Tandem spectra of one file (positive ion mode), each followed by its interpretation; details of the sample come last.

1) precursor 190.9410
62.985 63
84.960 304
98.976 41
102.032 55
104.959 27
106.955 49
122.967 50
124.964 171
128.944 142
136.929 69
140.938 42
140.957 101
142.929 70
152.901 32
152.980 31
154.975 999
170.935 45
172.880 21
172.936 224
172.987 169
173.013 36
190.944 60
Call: Likely inorganic or metal-containing ion. RT 22.4 min.

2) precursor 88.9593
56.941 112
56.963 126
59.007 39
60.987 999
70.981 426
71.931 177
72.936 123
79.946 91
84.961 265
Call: Likely inorganic or metal-containing ion. RT 23.0 min.

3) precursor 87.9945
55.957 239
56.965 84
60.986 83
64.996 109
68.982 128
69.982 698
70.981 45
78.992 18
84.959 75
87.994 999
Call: Likely inorganic or metal-containing ion. RT 23.7 min.

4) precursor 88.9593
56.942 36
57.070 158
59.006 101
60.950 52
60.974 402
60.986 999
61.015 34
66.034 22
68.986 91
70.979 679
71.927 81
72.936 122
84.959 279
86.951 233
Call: Likely inorganic or metal-containing ion. RT 23.8 min.

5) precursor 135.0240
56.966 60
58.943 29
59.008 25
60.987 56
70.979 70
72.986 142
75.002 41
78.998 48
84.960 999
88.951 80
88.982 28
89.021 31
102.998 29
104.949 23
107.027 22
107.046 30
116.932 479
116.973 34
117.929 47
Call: Likely inorganic or metal-containing ion. RT 24.4 min.

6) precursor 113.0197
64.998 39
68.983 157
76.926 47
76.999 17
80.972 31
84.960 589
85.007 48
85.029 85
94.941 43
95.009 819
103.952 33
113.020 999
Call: Losses from the precursor: H2O to 95.009. RT 24.6 min.

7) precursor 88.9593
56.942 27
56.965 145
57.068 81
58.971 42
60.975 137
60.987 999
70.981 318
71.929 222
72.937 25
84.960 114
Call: Likely inorganic or metal-containing ion. RT 24.6 min.

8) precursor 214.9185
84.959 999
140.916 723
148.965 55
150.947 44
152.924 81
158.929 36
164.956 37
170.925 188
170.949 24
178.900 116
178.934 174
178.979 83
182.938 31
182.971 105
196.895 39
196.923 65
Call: Likely inorganic or metal-containing ion. RT 24.8 min.

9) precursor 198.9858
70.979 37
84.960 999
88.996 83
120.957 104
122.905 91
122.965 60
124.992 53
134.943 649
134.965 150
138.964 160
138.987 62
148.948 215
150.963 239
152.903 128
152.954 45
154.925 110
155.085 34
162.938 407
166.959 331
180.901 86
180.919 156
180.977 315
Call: Likely inorganic or metal-containing ion. RT 24.9 min.

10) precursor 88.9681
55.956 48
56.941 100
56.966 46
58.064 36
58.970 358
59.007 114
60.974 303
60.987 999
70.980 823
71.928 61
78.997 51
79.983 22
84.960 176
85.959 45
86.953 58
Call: Likely inorganic or metal-containing ion. RT 24.9 min.

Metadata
Source: Mus musculus
Mass spectrometer: 6545 Q-TOF LC/MS
Study design: Bronchoalveolar lavage fluid from mice with or without induced acute respiratory distress syndrome (ARDS) was profiled by untargeted LC-MS/MS. ARDS mice received sham, LPS, or engineered extracellular vesicles (IL4 or IL10) treatments, compared with healthy controls.
Run details: treatment: ARDS, LPS; material: bronchoalveolar lavage fluid; health: ARDS; extract: chloroform-methanol-water (1:3:1); latitude and longitude as deposited: 40.00 N, 83.02 W
Study: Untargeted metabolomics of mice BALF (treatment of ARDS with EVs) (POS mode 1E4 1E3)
